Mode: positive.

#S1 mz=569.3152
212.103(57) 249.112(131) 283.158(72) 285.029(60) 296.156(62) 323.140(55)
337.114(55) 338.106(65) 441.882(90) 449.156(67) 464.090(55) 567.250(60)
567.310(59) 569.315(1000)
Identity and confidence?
Best ion formula, uncertain: C24H50NaO13+. Another ion of the same compound would help confirm this. Eluted at 2.6 min.

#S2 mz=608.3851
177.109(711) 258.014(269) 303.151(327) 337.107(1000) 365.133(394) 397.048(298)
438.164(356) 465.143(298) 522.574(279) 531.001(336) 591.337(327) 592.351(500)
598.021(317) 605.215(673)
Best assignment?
The ion is C26H58NO14+. A better scan would help confirm this. Some main peaks are unassigned, so the spectrum may be mixed. Eluted at 2.6 min.

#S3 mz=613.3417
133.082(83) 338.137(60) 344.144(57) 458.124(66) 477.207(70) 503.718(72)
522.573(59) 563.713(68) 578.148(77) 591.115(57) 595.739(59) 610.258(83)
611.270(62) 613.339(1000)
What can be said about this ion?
Best ion formula, uncertain: C26H54NaO14+. Another ion of the same compound would help confirm this. Eluted at 2.7 min.

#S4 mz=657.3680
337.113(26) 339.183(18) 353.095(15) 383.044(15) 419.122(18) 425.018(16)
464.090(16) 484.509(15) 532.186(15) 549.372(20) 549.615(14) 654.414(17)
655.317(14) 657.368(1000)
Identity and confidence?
Best ion formula, uncertain: C28H58NaO15+. Another ion of the same compound would help confirm this. Eluted at 2.7 min.

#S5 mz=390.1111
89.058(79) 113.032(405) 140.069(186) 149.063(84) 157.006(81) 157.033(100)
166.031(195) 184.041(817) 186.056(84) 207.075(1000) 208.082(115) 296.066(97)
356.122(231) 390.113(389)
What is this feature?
[M+H]+ of C18H19N3O5S; probably cefprozil, CC=CC1=C(C(=O)O)N2C(=O)C(NC(=O)C(N)c3ccc(O)cc3)C2SC1 or a near isomer. Likely class: Lactams. Eluted at 2.7 min.
Peaks: 140.069: C7H10NO2+; 149.063: C6H13O2S+; 157.006: C5H5N2O2S+; 166.031: C8H8NOS+; 184.041: C8H10NO2S+; 186.056: C8H12NO2S+; 207.075: C10H11N2O3+; 356.122: C18H18N3O5+ loss of H2S; 390.113: C18H20N3O5S+ (precursor)
Ranked candidates for C18H19N3O5S [M+H]+: cefprozil, CC=CC1=C(C(=O)O)N2C(=O)C(NC(=O)C(N)c3ccc(O)cc3)C2SC1: 0.74; other: 0.26

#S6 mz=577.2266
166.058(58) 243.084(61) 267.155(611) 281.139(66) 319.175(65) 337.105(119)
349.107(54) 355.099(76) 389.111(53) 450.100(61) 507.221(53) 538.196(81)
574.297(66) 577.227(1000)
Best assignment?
C27H38NaO12+; most likely C27H38O12 as [M+Na]+. No structure assigned. Another ion of the same compound would help confirm this. Eluted at 2.7 min.
Peaks: 281.139: C15H21O5+; 319.175: C15H27O7+; 349.107: C12H22NaO10+; 577.227: C27H38NaO12+ (precursor)

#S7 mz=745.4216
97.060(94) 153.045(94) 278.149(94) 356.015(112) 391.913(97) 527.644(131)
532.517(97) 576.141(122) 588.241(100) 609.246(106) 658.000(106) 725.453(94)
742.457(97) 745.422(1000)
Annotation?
The ion is C32H66NaO17+. Another ion of the same compound would help confirm this. Eluted at 2.8 min.

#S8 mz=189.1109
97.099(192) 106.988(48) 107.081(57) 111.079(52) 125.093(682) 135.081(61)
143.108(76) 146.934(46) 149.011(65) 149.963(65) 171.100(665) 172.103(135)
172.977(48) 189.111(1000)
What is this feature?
The ion is C9H17O4+. Likely class: Fatty Acyls. A better scan would help confirm this. Eluted at 2.8 min.
Peaks: 97.099: C7H13+ loss of C2H4O4; 111.079: C7H11O+ loss of C2H6O3; 135.081: C9H11O+ loss of 3 H2O; 143.108: C8H15O2+ loss of CH2O2; 171.100: C9H15O3+ loss of H2O; 189.111: C9H17O4+ (precursor)

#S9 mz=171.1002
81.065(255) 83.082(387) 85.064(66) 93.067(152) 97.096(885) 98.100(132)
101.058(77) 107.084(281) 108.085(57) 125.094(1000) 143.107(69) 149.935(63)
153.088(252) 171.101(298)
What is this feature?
The ion is C9H15O3+. A better scan would help confirm this. Eluted at 2.8 min.

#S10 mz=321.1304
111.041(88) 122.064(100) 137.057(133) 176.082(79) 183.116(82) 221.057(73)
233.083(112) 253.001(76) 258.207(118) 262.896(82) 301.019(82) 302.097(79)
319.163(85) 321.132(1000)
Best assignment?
Best ion formula, uncertain: C17H21O6+. This spectrum alone may not be enough to confirm it. Eluted at 2.8 min.

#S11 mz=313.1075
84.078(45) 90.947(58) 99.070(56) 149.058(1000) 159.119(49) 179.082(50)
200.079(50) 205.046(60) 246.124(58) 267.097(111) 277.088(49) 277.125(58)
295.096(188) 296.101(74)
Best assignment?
C18H17O5+; most likely C18H16O5 as [M+H]+. No structure assigned. Eluted at 2.8 min.
Peaks: 149.058: C9H9O2+; 277.088: C18H13O3+ loss of 2 H2O; 295.096: C18H15O4+ loss of H2O

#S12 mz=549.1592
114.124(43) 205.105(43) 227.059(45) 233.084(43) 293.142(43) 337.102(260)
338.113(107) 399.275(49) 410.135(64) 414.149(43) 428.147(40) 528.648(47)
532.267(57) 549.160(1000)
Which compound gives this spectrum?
Best ion formula, uncertain: C24H30NaO13+. Another ion of the same compound would help confirm this. Eluted at 2.9 min.

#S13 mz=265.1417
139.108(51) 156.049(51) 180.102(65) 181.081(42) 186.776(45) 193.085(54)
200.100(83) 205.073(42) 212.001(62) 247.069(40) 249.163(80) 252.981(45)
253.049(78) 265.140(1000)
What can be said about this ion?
The ion is C15H21O4+. A better scan would help confirm this. Eluted at 2.9 min.

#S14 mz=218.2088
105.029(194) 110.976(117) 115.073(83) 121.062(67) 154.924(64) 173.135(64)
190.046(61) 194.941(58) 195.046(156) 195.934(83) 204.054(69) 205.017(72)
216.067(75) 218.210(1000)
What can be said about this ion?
Best ion formula, uncertain: C12H28NO2+. A better scan would help confirm this. Eluted at 2.9 min.

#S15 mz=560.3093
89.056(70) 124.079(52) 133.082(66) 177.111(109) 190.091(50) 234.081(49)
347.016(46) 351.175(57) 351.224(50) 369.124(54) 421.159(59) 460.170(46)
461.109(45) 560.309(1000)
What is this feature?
Best ion formula, uncertain: C27H46NO11+. A better scan would help confirm this. Eluted at 3.0 min.

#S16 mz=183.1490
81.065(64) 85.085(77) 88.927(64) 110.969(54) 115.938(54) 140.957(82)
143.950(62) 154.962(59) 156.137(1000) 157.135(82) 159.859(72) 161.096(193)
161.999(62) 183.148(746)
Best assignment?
C10H19N2O+; most likely C10H18N2O as [M+H]+. No structure assigned. A better scan would help confirm this. Eluted at 3.0 min.
Peaks: 156.137: C9H18NO+ loss of HCN; 183.148: C10H19N2O+ (precursor)

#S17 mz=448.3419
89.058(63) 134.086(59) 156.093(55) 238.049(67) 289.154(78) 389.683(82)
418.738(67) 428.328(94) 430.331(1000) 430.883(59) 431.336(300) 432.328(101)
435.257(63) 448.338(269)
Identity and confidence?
Best ion formula, uncertain: C27H46NO4+. Eluted at 3.0 min.
Peaks: 430.331: C27H44NO3+ loss of H2O; 448.338: C27H46NO4+ (precursor)

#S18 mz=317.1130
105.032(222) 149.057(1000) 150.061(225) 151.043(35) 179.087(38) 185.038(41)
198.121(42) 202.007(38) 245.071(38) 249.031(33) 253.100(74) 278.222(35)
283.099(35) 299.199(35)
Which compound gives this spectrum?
Best ion formula, uncertain: C19H18NaO3+. Another ion of the same compound would help confirm this. Eluted at 3.0 min.
Peaks: 149.057: C7H10NaO2+

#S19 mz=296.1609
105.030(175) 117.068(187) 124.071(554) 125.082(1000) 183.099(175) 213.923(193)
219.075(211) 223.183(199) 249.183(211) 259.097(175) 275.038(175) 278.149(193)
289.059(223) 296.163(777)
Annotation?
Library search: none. Tentative formulas, best first: C14H22N3O4+ 0.55. If right, neutral C14H21N3O4, [M+H]+. Under C14H22N3O4+: peaks explained: 278.149 C14H20N3O3+, 219.075 C11H11N2O3+, 117.068 C9H9+, 105.030 C2H5N2O3+. Mass differences fit H2O to 278.149. Eluted at 3.1 min.

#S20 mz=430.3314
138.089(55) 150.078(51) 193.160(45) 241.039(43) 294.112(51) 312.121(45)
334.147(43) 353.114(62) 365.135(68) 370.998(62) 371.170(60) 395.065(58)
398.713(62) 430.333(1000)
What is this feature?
Best ion formula, uncertain: C27H44NO3+. Eluted at 3.1 min.

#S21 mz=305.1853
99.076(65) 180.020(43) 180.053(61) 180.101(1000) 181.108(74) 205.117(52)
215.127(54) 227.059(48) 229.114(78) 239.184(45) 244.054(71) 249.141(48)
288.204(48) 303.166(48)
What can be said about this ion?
[M+H]+ of C17H24N2O3; best candidate, uncertain: methyl (2S)-2-(cyclohexylcarbamoylamino)-3-phenylpropanoate, COC(=O)C(Cc1ccccc1)NC(=O)NC1CCCCC1. A better scan would help confirm this. Eluted at 3.1 min.
Peaks: 180.101: C10H14NO2+
Ranked candidates for C17H24N2O3 [M+H]+: methyl (2S)-2-(cyclohexylcarbamoylamino)-3-phenylpropanoate, COC(=O)C(Cc1ccccc1)NC(=O)NC1CCCCC1: 0.60; other: 0.40

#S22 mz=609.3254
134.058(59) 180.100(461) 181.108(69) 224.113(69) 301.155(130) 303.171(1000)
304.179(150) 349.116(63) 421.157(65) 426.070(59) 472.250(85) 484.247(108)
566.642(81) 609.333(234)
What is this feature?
C33H45N4O7+; most likely C33H44N4O7 as [M+H]+. No structure assigned. Likely class: Tetrapyrroles and derivatives. A better scan would help confirm this. Eluted at 3.2 min.
Peaks: 134.058: C8H8NO+; 180.100: C10H14NO2+; 224.113: C8H18NO6+; 304.179: C20H22N3+; 472.250: C30H34NO4+
Ranked candidates for C33H44N4O7 [M+H]+: CCC1=C(C)C(Cc2[nH]c(Cc3[nH]c(CC4NC(=O)C(C)=C4CCO)c(C)c3CCC(=O)O)c(CCC(=O)O)c2C)NC1=O: 0.22; CC=C1C(=O)NC(Cc2[nH]c(Cc3[nH]c(=CC4NC(=O)C(C)C4CC)c(=CO)c3CCC(=O)O)c(CCC(=O)O)c2C)C1C: 0.03; CCC1C(=O)NC(Cc2[nH]c(Cc3[nH]c(C=C4NC(=O)C(C)C4CC)c(C)c3CCC(=O)O)c(CCC(=O)O)c2C)C1=CO: 0.03; other: 0.72

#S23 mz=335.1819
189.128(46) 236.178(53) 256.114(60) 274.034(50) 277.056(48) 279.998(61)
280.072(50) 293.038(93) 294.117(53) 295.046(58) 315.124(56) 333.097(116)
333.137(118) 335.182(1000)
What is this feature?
Best ion formula, uncertain: C17H28NaO5+. Another ion of the same compound would help confirm this. Eluted at 3.2 min.

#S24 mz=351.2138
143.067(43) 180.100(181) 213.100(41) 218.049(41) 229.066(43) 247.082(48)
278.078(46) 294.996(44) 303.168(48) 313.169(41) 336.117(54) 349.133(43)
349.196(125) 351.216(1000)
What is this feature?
Best ion formula, uncertain: C18H32NaO5+. A better scan would help confirm this. Eluted at 3.2 min.

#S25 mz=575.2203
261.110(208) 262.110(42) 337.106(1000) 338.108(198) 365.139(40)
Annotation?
Best ion formula, uncertain: C31H36NaO9+. Eluted at 3.3 min.
Peaks: 365.139: C22H21O5+

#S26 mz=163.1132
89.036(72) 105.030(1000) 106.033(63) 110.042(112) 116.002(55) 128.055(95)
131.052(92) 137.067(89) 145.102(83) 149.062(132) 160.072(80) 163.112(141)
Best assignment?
Best ion formula, uncertain: C11H15O+. A better scan would help confirm this. Eluted at 3.3 min.

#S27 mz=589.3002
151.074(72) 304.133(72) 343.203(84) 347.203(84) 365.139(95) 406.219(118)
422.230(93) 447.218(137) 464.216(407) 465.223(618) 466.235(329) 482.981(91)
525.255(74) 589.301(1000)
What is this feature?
Best ion formula, uncertain: C33H41N4O6+. A better scan would help confirm this. Eluted at 3.3 min.
Peaks: 151.074: C9H11O2+; 304.133: C20H18NO2+; 406.219: C22H32NO6+; 465.223: C28H33O6+; 589.301: C33H41N4O6+ (precursor)
Ranked candidates for C33H40N4O6 [M+H]+: C=CC1=C(C)C(CC2=NC(=Cc3[nH]c(CC4NC(=O)C(C)=C4CC)c(C)c3CCC(=O)O)C(CCC(=O)O)=C2C)NC1=O: 0.25; CCC1=C(C)C(C=c2[nH]c(=Cc3[nH]c(CC4NC(=O)C(C)=C4CC)c(C)c3CCC(=O)O)c(CCC(=O)O)c2C)=NC1=O: 0.03; other: 0.72

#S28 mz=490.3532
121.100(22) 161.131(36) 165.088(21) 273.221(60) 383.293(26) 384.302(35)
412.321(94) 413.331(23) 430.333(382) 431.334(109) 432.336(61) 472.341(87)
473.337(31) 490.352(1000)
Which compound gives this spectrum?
C29H48NO5+; most likely C29H47NO5 as [M+H]+. No structure assigned. Likely class: Steroids and steroid derivatives. Eluted at 3.4 min.
Peaks: 121.100: C9H13+; 161.131: C12H17+; 273.221: C19H29O+; 383.293: C26H39O2+; 412.321: C27H42NO2+ loss of C2H6O3; 430.333: C27H44NO3+ loss of C2H4O2; 472.341: C29H46NO4+ loss of H2O; 490.352: C29H48NO5+ (precursor)
Ranked candidates for C29H47NO5 [M+H]+: CC(=O)OC1CC(CO)CNC12OC1CC3C4CCC5CC(O)CCC5(C)C4CCC3(C)C1C2C (in silico): 0.15; CC(=O)OC1CCC2(C)C(CCC3C2CCC2(C)C3CC3OC4(NCC(CO)CC4O)C(C)C32)C1 (in silico): 0.03; other: 0.82

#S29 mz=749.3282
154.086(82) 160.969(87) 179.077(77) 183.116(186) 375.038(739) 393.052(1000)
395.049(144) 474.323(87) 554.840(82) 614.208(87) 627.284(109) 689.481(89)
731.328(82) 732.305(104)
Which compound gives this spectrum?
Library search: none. Tentative formulas, best first: C40H49N2O12+ 0.22. Mass differences fit NH3 to 732.305. Eluted at 3.4 min.

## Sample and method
Organism: Homo sapiens
MS platform: maXis
Sample: material: feces; clinical group: healthy
Project: DrugMetabolism
